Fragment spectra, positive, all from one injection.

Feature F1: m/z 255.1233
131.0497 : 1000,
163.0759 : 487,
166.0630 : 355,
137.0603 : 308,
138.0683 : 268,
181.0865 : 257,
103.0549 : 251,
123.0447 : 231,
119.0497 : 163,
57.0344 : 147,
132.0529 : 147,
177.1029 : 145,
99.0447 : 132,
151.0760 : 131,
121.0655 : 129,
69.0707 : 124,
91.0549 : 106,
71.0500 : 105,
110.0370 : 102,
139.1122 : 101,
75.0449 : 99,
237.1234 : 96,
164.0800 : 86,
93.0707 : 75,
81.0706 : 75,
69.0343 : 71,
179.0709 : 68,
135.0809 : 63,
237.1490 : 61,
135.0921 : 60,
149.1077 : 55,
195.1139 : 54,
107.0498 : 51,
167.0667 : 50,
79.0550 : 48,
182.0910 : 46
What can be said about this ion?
C13H19O5+; most likely C13H18O5 as [M+H]+. No structure assigned. RT 347 s.

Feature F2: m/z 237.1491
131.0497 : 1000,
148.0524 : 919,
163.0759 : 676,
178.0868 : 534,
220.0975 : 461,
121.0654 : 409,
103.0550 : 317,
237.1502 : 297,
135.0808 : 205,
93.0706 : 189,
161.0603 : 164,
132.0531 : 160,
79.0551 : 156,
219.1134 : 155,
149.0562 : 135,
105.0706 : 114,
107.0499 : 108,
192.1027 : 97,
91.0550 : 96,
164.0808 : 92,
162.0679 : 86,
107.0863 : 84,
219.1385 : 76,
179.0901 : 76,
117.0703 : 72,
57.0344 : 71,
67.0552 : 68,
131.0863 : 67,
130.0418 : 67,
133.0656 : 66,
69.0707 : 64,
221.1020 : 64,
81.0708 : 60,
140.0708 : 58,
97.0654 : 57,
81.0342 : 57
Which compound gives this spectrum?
Ion formula C14H21O3+; adduct and structure open. RT 347 s.

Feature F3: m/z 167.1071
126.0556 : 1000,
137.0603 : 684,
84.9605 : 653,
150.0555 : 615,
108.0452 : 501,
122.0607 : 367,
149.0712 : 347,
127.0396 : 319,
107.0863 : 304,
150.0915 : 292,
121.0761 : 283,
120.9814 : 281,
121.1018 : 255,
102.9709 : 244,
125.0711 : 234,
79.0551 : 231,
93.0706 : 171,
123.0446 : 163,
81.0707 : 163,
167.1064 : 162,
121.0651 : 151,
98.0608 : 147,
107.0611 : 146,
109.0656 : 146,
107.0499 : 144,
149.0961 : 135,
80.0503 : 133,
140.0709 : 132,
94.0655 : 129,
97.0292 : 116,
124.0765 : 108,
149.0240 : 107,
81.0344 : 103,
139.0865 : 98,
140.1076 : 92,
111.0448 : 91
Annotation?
C10H15O2+; most likely C10H14O2 as [M+H]+. No structure assigned. Some main peaks are unassigned, so the spectrum may be mixed. RT 348 s.

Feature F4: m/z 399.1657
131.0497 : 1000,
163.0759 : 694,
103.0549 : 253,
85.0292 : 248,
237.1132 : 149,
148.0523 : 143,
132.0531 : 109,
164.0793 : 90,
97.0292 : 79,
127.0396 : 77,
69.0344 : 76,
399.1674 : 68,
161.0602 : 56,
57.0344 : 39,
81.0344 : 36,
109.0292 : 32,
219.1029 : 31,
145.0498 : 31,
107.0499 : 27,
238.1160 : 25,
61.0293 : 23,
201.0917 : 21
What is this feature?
Tentatively COc1cc(C=CCO)ccc1OC(CO)COC1OC(CO)C(O)C(O)C1O or a related isomer (C19H28O10, [M+H-H2O]+). RT 348 s.
Possible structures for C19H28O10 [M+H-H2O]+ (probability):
- COc1cc(C=CCO)ccc1OC(CO)COC1OC(CO)C(O)C(O)C1O (7%)
- COc1cc(C=CCOC(CO)COC2OC(CO)C(O)C(O)C2O)ccc1O (4%)
- something else (89%)

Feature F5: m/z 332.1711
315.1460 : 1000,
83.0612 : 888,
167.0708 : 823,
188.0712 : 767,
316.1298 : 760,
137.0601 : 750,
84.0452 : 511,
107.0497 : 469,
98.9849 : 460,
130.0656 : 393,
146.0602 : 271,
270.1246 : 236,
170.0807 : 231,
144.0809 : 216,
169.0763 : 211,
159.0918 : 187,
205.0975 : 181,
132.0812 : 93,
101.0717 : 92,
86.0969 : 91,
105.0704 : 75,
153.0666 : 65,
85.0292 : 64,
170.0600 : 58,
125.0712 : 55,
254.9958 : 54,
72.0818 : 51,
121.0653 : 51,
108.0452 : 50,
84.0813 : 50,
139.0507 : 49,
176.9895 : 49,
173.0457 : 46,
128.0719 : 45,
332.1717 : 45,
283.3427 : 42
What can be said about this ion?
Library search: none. No formula scored well. Precursor loses NH3 to 315.1460. By mass alone: 107.0497 C7H7O+, 84.0452 C4H6NO+, 83.0612 C4H7N2+. Often a marker: 84.0452 (glutamate or glutamine fragment); isomers are possible. RT 348 s.

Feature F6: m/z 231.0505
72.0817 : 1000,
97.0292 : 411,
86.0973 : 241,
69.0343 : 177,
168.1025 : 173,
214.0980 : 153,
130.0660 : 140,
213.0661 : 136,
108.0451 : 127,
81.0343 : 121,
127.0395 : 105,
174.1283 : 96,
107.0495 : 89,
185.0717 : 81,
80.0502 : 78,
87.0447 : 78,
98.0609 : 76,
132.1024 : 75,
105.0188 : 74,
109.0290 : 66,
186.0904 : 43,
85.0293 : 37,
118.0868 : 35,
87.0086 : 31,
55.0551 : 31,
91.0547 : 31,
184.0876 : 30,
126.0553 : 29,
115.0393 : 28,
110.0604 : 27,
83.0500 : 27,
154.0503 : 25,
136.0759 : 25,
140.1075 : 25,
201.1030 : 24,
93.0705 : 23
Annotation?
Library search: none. No formula scored well. By mass alone: 108.0451 C6H6NO+, 97.0292 C5H5O2+, 69.0343 C4H5O+. RT 348 s.

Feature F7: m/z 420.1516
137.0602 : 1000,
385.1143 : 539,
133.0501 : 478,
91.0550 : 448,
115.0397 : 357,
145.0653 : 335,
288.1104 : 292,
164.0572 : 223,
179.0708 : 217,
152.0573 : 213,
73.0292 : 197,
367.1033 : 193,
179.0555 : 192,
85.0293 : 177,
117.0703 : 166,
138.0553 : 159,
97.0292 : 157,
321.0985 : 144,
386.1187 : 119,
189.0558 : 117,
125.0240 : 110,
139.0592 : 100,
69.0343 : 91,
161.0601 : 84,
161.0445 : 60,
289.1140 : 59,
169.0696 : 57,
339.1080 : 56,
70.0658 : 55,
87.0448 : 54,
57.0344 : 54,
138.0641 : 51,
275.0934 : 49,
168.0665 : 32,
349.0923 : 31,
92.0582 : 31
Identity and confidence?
Ion formula probably C17H26NO11+. This scan alone may not settle the call. RT 349 s.

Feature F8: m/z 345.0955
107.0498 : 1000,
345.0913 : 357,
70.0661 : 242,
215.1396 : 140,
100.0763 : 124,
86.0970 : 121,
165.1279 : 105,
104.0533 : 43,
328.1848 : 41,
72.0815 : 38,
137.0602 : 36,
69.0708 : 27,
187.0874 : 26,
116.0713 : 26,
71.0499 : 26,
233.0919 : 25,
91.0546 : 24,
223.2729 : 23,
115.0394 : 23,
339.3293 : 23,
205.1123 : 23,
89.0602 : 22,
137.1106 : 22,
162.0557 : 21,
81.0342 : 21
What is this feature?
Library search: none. No formula scored well. By mass alone: 107.0498 C7H7O+, 100.0763 C5H10NO+, 86.0970 C5H12N+. RT 349 s.

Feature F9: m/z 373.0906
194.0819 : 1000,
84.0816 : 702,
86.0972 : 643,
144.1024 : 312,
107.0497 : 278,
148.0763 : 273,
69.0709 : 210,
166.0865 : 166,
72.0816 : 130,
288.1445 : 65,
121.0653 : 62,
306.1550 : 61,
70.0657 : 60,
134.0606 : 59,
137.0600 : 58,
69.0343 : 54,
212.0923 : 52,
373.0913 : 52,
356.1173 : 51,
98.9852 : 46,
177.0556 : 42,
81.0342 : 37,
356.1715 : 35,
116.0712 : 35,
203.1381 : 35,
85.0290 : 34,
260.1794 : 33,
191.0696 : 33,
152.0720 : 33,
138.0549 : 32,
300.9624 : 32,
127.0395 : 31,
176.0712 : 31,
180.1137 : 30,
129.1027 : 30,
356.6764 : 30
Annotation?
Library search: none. No formula scored well. By mass alone: 144.1024 C7H14NO2+, 86.0972 C5H12N+, 84.0816 C5H10N+. Often a marker: 86.0972 (leucine or isoleucine immonium), 84.0816 (lysine or pipecolate immonium); isomers are possible. RT 349 s.

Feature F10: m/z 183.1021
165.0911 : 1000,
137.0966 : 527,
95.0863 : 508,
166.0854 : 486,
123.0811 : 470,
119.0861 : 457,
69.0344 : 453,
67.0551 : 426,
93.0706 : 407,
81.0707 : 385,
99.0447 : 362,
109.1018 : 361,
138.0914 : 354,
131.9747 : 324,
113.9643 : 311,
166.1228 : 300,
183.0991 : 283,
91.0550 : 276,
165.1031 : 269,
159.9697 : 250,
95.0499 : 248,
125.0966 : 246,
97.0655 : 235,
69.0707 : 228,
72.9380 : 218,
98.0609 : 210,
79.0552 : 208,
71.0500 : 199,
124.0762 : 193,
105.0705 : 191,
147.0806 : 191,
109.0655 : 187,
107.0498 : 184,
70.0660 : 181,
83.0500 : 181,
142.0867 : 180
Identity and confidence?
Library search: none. No formula scored well. Precursor loses H2O to 165.0911, CH2O2 to 137.0966, C2H4O2 to 123.0811, CH2O2 + H2O to 119.0861. By mass alone: 137.0966 C9H13O+, 123.0811 C8H11O+, 95.0863 C7H11+. RT 350 s.

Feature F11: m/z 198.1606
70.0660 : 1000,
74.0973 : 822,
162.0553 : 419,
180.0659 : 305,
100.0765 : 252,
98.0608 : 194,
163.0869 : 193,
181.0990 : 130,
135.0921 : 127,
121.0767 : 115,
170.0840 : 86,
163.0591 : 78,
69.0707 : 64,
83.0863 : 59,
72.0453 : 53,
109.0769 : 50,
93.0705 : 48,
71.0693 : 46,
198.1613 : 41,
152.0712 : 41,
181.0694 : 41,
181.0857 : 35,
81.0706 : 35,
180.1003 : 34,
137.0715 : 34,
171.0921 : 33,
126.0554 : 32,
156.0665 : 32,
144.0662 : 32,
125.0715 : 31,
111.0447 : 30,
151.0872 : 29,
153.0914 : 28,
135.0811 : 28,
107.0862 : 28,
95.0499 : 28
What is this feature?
Ion formula probably C10H20N3O+. This ion alone may not settle the call. RT 351 s.

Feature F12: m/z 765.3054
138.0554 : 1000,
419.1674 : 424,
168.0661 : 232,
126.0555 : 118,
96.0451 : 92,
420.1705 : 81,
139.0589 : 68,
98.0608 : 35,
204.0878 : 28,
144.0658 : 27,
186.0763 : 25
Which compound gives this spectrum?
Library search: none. No formula scored well. By mass alone: 168.0661 C8H10NO3+, 138.0554 C7H8NO2+, 126.0555 C6H8NO2+. RT 351 s.

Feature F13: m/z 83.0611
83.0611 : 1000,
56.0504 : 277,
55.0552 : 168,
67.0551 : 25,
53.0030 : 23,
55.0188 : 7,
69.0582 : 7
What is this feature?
Ion formula probably C4H7N2+. RT 351 s.
Possible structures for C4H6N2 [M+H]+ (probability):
- Fomepizole, Cc1cn[nH]c1 (9%)
- 4-methylimidazole, Cc1cnc[nH]1 (7%)
- 1-Methylimidazole, Cn1ccnc1 (5%)
- 2-Methylimidazole, Cc1ncc[nH]1 (4%)
- something else (75%)

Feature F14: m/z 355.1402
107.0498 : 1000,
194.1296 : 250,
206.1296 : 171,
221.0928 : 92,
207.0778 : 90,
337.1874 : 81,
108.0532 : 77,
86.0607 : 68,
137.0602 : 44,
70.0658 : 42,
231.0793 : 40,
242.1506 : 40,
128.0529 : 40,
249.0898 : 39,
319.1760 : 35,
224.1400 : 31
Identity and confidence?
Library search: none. No formula scored well. By mass alone: 107.0498 C7H7O+, 86.0607 C4H8NO+. RT 351 s.

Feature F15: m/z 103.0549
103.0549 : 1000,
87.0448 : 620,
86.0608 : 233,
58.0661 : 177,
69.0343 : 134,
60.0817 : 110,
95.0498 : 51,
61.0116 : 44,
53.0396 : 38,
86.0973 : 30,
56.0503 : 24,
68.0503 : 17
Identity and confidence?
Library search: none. No formula scored well. RT 351 s.

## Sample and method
Organism or sample type: Cyrtopodium glutiniferum
Acquired on: Q Exactive Plus
Preparation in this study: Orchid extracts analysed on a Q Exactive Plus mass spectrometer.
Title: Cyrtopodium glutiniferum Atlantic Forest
